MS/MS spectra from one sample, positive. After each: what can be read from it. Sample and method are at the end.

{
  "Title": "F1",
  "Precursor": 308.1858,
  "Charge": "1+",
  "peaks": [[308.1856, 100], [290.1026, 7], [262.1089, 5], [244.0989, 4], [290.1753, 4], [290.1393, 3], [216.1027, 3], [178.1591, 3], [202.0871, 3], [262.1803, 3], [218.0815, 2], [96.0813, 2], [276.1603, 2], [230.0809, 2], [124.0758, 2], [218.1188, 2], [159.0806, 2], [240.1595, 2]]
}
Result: Likely formula C17H25NO4 ([M+H]+, ion C17H26NO4+). Retention 2.1 min.

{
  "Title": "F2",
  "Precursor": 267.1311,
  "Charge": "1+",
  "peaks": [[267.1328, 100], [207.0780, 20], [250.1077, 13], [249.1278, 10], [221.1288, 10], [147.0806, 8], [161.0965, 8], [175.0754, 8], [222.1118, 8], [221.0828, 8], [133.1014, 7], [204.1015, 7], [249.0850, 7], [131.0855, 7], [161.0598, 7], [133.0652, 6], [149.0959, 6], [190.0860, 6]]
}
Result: The ion is C11H20N2NaO4+. Another ion of the same compound would help confirm this. Confidence 0.95. Retention 2.1 min.
Fragment ions: m/z 267.1328 precursor | m/z 222.1118 C10H17NNaO3+ | m/z 190.0860 C11H12NO2+ | m/z 175.0754 C11H11O2+ | m/z 161.0598 C10H9O2+ | m/z 149.0959 C10H13O+ | m/z 147.0806 C10H11O+ | m/z 133.1014 C10H13+ | m/z 133.0652 C9H9O+ | m/z 131.0855 C10H11+

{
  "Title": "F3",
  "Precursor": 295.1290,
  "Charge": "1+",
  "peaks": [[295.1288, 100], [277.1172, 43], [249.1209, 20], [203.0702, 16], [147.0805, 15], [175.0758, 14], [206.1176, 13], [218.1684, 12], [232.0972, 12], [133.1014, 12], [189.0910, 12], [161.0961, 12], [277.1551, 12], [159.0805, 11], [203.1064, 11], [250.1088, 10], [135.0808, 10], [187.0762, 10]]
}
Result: Best ion formula, uncertain: C14H19N2O5+. Confidence 0.82. Retention 2.0 min.
Ranked candidates for C14H18N2O5 [M+H]+: 0.09 NC(=O)C(CCC(=O)O)N1C(=O)C2C3CCC(C3)C2C1=O | 0.07 NC(=O)CCC(C(=O)O)N1C(=O)C2C3CCC(C3)C2C1=O | 0.84 other
Fragment ions: m/z 295.1288 precursor | m/z 250.1088 C13H16NO4+ | m/z 232.0972 C13H14NO3+ | m/z 206.1176 C12H16NO2+ | m/z 203.1064 C13H15O2+ | m/z 203.0702 C12H11O3+ | m/z 189.0910 C12H13O2+ | m/z 187.0762 C12H11O2+ | m/z 175.0758 C11H11O2+ | m/z 161.0961 C11H13O+ | m/z 159.0805 C11H11O+ | m/z 147.0805 C10H11O+ | m/z 135.0808 C9H11O+ | m/z 133.1014 C10H13+

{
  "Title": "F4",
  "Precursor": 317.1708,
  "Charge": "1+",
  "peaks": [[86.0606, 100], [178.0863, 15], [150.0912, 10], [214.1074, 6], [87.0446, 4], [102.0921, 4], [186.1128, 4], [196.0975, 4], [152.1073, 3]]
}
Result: Tentatively 4-{5-[(3-carboxypropyl)carbamoyl]pentanamido}butanoic acid, O=C(O)CCCNC(=O)CCCCC(=O)NCCCC(=O)O (C14H24N2O6, [M+H]+). Likely class: Carboxylic acids and derivatives. Confidence 0.56. Retention 2.0 min.
Ranked candidates for C14H24N2O6 [M+H]+: 0.56 4-{5-[(3-carboxypropyl)carbamoyl]pentanamido}butanoic acid, O=C(O)CCCNC(=O)CCCCC(=O)NCCCC(=O)O | 0.44 other
Fragment ions: m/z 214.1074 C10H16NO4+ | m/z 150.0912 C9H12NO+ | m/z 87.0446 C4H7O2+ | m/z 86.0606 C4H8NO+

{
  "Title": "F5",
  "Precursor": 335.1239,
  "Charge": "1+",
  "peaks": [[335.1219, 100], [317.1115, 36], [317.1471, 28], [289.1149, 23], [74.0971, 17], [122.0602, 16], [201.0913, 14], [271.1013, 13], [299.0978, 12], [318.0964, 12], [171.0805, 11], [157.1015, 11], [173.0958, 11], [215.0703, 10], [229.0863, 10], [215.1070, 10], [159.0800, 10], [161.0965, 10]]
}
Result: Small ions: 157.1015 C12H13+, 122.0602 C7H8NO+, 74.0971 C4H12N+. Retention 2.0 min.

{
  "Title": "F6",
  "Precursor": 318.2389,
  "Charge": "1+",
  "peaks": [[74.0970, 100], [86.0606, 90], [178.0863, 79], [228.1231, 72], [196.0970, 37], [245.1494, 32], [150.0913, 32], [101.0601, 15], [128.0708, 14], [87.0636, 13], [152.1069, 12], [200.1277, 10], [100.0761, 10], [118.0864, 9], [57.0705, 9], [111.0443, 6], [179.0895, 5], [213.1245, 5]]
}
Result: Best ion formula, uncertain: C15H32N3O4+. Confidence 0.54. Retention 2.1 min.
Fragment ions: m/z 152.1069 C9H14NO+ | m/z 150.0913 C9H12NO+ | m/z 128.0708 C6H10NO2+ | m/z 118.0864 C5H12NO2+ | m/z 111.0443 C6H7O2+ | m/z 101.0601 C5H9O2+ | m/z 100.0761 C5H10NO+ | m/z 86.0606 C4H8NO+ | m/z 74.0970 C4H12N+ | m/z 57.0705 C4H9+

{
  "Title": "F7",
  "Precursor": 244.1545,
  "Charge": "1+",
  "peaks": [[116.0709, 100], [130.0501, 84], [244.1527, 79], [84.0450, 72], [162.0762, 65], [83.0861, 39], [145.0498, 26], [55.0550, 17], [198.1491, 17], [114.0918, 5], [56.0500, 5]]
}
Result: Precursor loses CH2O2 to 198.1491. Small ions: 145.0498 C6H9O4+, 130.0501 C5H8NO3+, 116.0709 C5H10NO2+, 114.0918 C6H12NO+, 84.0450 C4H6NO+, 83.0861 C6H11+. Retention 2.0 min.

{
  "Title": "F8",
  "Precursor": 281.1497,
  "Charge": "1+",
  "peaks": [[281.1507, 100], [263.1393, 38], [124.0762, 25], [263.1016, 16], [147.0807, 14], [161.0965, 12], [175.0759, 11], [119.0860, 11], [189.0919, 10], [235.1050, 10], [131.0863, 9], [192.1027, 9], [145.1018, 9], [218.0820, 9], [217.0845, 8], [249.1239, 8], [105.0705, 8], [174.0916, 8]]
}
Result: Best ion formula, uncertain: C14H21N2O4+. Confidence 0.82. Retention 2.0 min.
Fragment ions: m/z 281.1507 precursor | m/z 263.1393 C14H19N2O3+ | m/z 249.1239 C13H17N2O3+ | m/z 218.0820 C12H12NO3+ | m/z 192.1027 C11H14NO2+ | m/z 189.0919 C12H13O2+ | m/z 175.0759 C11H11O2+ | m/z 174.0916 C11H12NO+ | m/z 161.0965 C11H13O+ | m/z 147.0807 C10H11O+ | m/z 145.1018 C11H13+ | m/z 131.0863 C10H11+ | m/z 124.0762 C7H10NO+ | m/z 119.0860 C9H11+ | m/z 105.0705 C8H9+

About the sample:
Source given for the study: environmental samples
Mass spectrometer: Q Exactive HF
Preparation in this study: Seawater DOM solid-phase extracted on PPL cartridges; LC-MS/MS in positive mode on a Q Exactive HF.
This injection: extract: PPL solid-phase extraction; material: seawater dissolved organic matter; method: LC-MS/MS positive mode, Q Exactive HF; setting: incubation experiment E2
Dataset: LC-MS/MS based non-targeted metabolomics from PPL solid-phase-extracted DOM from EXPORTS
Tags: DOM, LC-MS/MS
